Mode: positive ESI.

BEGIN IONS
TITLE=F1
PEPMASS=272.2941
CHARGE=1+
57.0706 28 C4H9+
62.0606 36 C2H8NO+
71.0860 16 C5H11+
85.1017 5 C6H13+ loss of C11H25NO
157.0890 7
158.0956 7
170.0967 6
213.0001 5
217.9455 5
217.9712 32
226.1589 7
272.2942 100 C17H38NO+ (precursor)
END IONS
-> Ion formula probably C17H38NO+. Retention 333 s.

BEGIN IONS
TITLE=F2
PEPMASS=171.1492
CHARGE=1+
55.0550 13 C4H7+ loss of C5H12N2O
61.9823 2
69.0702 3
72.0449 96 C3H6NO+ loss of C6H13N
72.0810 3
81.0990 2
83.0860 30 C6H11+ loss of C3H8N2O
89.0713 100 C3H9N2O+ loss of C6H10
100.1126 12 C6H14N+ loss of C3H5NO
126.0914 4 C7H12NO+ loss of C2H7N
171.1490 85 C9H19N2O+ (precursor)
END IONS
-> Likely formula C9H18N2O ([M+H]+, ion C9H19N2O+). Retention 348 s.
Candidates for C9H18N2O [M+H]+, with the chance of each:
  3-Cyclohexyl-1,1-dimethylurea, CN(C)C(=O)NC1CCCCC1 (0.28)
  something else (0.72)

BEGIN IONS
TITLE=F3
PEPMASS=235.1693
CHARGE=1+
57.0706 36 C4H9+ loss of C11H14O2
95.0861 6 C7H11+ loss of C8H12O2
133.0649 7 C9H9O+ loss of C6H14O
179.1062 37 C11H15O2+ loss of C4H8
220.9629 17
235.1690 100 C15H23O2+ (precursor)
END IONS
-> [M+H]+ of C15H22O2; a weak lead is 3,5-Ditert-butyl-4-hydroxybenzaldehyde, CC(C)(C)c1cc(C=O)cc(C(C)(C)C)c1O or something close to it. Retention 345 s.
Candidates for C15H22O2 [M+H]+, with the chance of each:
  3,5-Ditert-butyl-4-hydroxybenzaldehyde, CC(C)(C)c1cc(C=O)cc(C(C)(C)C)c1O (0.48)
  CCc1ccc(C(=O)OC(CC)C(C)C)cc1 (0.20)
  3,5-Di-tert-butylsalicylaldehyde, CC(C)(C)c1cc(C=O)c(O)c(C(C)(C)C)c1 (0.05)
  something else (0.27)

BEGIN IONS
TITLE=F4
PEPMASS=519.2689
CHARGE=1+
55.0548 8 C4H7+
57.0706 6 C4H9+
67.0549 8 C5H7+
69.0704 15 C5H9+
81.0704 10 C6H9+
83.0861 13 C6H11+
93.0703 5 C7H9+
95.0859 8 C7H11+
97.1016 6 C7H13+
176.9924 42 C3H7NaO5P+
195.0030 100 C3H9NaO6P+
224.8703 8
269.0411 9
299.0582 4
325.2735 61 C20H37O3+ loss of C3H8NaO6P
427.2218 17 C20H37NaO6P+ loss of C3H8O3
427.4359 5
445.2310 7
501.2528 7
512.0818 4
519.2676 35 C23H45NaO9P+ (precursor)
END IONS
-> Likely formula C23H45O9P ([M+Na]+, ion C23H45NaO9P+). Likely class: Glycerophospholipids. Retention 337 s.

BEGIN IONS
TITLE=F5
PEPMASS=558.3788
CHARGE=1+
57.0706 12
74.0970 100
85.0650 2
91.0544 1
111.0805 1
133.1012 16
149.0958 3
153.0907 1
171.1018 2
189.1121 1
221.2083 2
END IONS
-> Ranked ion formulas (unconfirmed): C33H52NO6+ 0.90. If C33H52NO6+: assigned ions: 133.1012 C10H13+, 74.0970 C4H12N+, 57.0706 C4H9+. Retention 357 s.

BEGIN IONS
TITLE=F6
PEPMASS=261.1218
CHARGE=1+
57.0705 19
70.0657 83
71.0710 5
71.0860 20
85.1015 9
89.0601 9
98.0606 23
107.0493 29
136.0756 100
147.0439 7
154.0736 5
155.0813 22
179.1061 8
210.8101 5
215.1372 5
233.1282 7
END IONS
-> By mass alone: 155.0813 C7H11N2O2+, 136.0756 C8H10NO+, 107.0493 C7H7O+, 98.0606 C5H8NO+, 89.0601 C4H9O2+, 85.1015 C6H13+, 71.0860 C5H11+, 70.0657 C4H8N+. Retention 348 s.

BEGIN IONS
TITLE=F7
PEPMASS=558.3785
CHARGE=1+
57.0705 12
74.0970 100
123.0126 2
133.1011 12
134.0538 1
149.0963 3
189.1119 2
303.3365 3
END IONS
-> Ranked ion formulas (unconfirmed): C33H52NO6+ 0.84. If C33H52NO6+: fragments: 133.1011 C10H13+, 74.0970 C4H12N+, 57.0705 C4H9+. Retention 350 s.

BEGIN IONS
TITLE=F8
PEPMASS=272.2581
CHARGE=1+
57.0705 41 C4H9+
58.0656 6 C3H8N+
62.0606 29 C2H8NO+
69.0244 4
71.0861 25 C5H11+
72.0447 21 C3H6NO+
79.9668 3
85.1013 11 C6H13+ loss of C10H21NO2
90.0553 6 C3H8NO2+ loss of C13H26
165.0026 3
224.8643 7
226.2522 12 C15H32N+ loss of CH2O2
244.2391 3
244.2629 100 C15H34NO+ loss of CO
244.2836 2
244.2911 4
254.2468 38
272.2585 64 C16H34NO2+ (precursor)
END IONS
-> Likely formula C16H33NO2 ([M+H]+, ion C16H34NO2+). Retention 349 s.

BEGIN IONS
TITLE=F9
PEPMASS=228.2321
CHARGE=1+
57.0703 12 C4H9+ loss of C10H21NO
71.0860 7 C5H11+ loss of C9H19NO
72.0443 3 C3H6NO+ loss of C11H24
228.2320 100 C14H30NO+ (precursor)
END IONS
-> Likely formula C14H29NO ([M+H]+, ion C14H30NO+). Retention 317 s.
Candidates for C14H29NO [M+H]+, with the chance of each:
  Tetradecanamide, CCCCCCCCCCCCCC(N)=O (0.47)
  NN-Dimethyllauramide, CCCCCCCCCCCC(=O)N(C)C (0.06)
  1-aminotetradecan-3-one, CCCCCCCCCCCC(=O)CCN (0.04)
  something else (0.43)

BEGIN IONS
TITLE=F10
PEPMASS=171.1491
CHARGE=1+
51.9156 2
55.0548 12 C4H7+ loss of C5H12N2O
69.0704 3
72.0449 99 C3H6NO+ loss of C6H13N
72.0811 4
83.0859 26 C6H11+ loss of C3H8N2O
86.0970 2
89.0714 100 C3H9N2O+ loss of C6H10
98.0969 2
100.1127 4
126.0915 3
171.1492 85 C9H19N2O+ (precursor)
END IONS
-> Likely formula C9H18N2O ([M+H]+, ion C9H19N2O+). Retention 332 s.
Candidates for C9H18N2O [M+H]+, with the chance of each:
  3-Cyclohexyl-1,1-dimethylurea, CN(C)C(=O)NC1CCCCC1 (0.28)
  something else (0.72)

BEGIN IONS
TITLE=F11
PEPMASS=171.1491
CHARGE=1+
55.0549 12 C4H7+ loss of C5H12N2O
69.0704 2
72.0449 87 C3H6NO+ loss of C6H13N
72.0810 3
83.0859 29 C6H11+ loss of C3H8N2O
86.0967 3
89.0713 100 C3H9N2O+ loss of C6H10
94.0613 2
100.1123 4 C6H14N+ loss of C3H5NO
126.0910 2
143.0862 2
156.0931 6
171.1490 90 C9H19N2O+ (precursor)
END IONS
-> Likely formula C9H18N2O ([M+H]+, ion C9H19N2O+). Retention 320 s.
Candidates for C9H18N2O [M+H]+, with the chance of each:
  3-Cyclohexyl-1,1-dimethylurea, CN(C)C(=O)NC1CCCCC1 (0.28)
  something else (0.72)

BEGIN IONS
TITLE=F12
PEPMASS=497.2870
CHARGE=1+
55.0550 11 C4H7+
57.0342 6 C3H5O+
57.0706 10 C4H9+
67.0549 10 C5H7+
69.0704 25 C5H9+
81.0702 19 C6H9+
83.0861 16 C6H11+
93.0704 7 C7H9+
95.0860 22 C7H11+
97.1016 10 C7H13+
98.9848 20 H4O4P+
107.0860 7 C8H11+
109.1014 9 C8H13+
111.1172 6 C8H15+
121.1015 5 C9H13+
135.1169 10 C10H15+
155.0104 24 C3H8O5P+
217.9992 17
218.0264 26
250.0741 4
303.3281 10
325.2733 100 C20H37O3+ loss of C3H9O6P
END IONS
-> A weak lead: LPG 17:1, C23H45O9P, [M+H]+. Retention 337 s.

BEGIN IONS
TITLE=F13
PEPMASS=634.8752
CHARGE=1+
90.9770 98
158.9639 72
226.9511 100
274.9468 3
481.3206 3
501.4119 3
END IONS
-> Reads as inorganic or metal-containing ion. Retention 374 s.

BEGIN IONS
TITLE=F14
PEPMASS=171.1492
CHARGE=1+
55.0549 10 C4H7+ loss of C5H12N2O
57.0704 2
69.0704 3
72.0450 97 C3H6NO+ loss of C6H13N
72.0813 2
83.0860 27 C6H11+ loss of C3H8N2O
86.0967 3
89.0714 100 C3H9N2O+ loss of C6H10
94.1154 2
100.1124 3
115.9783 2
126.0913 2
161.8288 2
171.1491 79 C9H19N2O+ (precursor)
END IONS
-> Likely formula C9H18N2O ([M+H]+, ion C9H19N2O+). Retention 326 s.
Candidates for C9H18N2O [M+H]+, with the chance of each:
  3-Cyclohexyl-1,1-dimethylurea, CN(C)C(=O)NC1CCCCC1 (0.28)
  something else (0.72)

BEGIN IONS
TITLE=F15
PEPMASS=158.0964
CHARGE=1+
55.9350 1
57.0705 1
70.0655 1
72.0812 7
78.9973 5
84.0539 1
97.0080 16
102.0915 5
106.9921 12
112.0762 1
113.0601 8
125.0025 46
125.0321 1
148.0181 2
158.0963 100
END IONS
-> Ion formula probably C11H12N+. Possibly formed in the source. Retention 319 s.

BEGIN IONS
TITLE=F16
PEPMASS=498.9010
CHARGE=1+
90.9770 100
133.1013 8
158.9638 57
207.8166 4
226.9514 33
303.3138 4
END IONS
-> Reads as salt cluster ion (C7H3O10F6Na6+). Retention 370 s.

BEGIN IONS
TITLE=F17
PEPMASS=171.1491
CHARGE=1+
55.0549 11 C4H7+ loss of C5H12N2O
69.0704 4 C5H9+ loss of C4H10N2O
72.0450 89 C3H6NO+ loss of C6H13N
72.0811 3
81.0701 3
83.0859 22 C6H11+ loss of C3H8N2O
89.0713 100 C3H9N2O+ loss of C6H10
100.1123 16 C6H14N+ loss of C3H5NO
156.0932 14
171.1492 69 C9H19N2O+ (precursor)
END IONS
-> Likely formula C9H18N2O ([M+H]+, ion C9H19N2O+). Retention 354 s.
Candidates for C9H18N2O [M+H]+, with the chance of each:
  3-Cyclohexyl-1,1-dimethylurea, CN(C)C(=O)NC1CCCCC1 (0.28)
  something else (0.72)

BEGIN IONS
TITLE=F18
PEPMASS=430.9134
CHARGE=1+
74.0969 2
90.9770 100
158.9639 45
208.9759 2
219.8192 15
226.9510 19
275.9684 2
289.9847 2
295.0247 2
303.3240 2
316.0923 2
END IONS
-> Reads as salt cluster ion (C6H6O12Na7+). Retention 365 s.

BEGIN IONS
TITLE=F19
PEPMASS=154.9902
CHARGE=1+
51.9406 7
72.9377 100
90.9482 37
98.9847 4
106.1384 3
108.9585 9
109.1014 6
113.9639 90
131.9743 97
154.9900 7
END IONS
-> Reads as inorganic or metal-containing ion. Retention 319 s.

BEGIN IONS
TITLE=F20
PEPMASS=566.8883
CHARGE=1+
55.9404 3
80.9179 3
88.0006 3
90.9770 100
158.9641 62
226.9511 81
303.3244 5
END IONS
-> Reads as inorganic or metal-containing ion. Retention 372 s.

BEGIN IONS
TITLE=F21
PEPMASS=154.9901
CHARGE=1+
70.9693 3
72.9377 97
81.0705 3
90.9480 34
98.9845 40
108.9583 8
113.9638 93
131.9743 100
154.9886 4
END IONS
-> Reads as inorganic or metal-containing ion. Retention 336 s.

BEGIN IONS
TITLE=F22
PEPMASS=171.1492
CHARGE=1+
55.0548 11 C4H7+ loss of C5H12N2O
72.0450 92 C3H6NO+ loss of C6H13N
72.0816 3
83.0860 30 C6H11+ loss of C3H8N2O
89.0714 100 C3H9N2O+ loss of C6H10
97.0649 3
98.0971 3
100.1124 8 C6H14N+ loss of C3H5NO
117.8949 2
126.0921 3
156.0944 2
171.1493 83 C9H19N2O+ (precursor)
END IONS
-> Likely formula C9H18N2O ([M+H]+, ion C9H19N2O+). Retention 343 s.
Candidates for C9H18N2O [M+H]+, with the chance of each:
  3-Cyclohexyl-1,1-dimethylurea, CN(C)C(=O)NC1CCCCC1 (0.28)
  something else (0.72)

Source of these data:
Species: Escherichia coli
Instrument: Q Exactive HF
Preparation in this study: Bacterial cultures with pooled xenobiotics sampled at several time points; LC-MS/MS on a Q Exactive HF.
Treatment: control (no xenobiotics)
Time: time point 5
Method: Q Exactive HF
Dataset: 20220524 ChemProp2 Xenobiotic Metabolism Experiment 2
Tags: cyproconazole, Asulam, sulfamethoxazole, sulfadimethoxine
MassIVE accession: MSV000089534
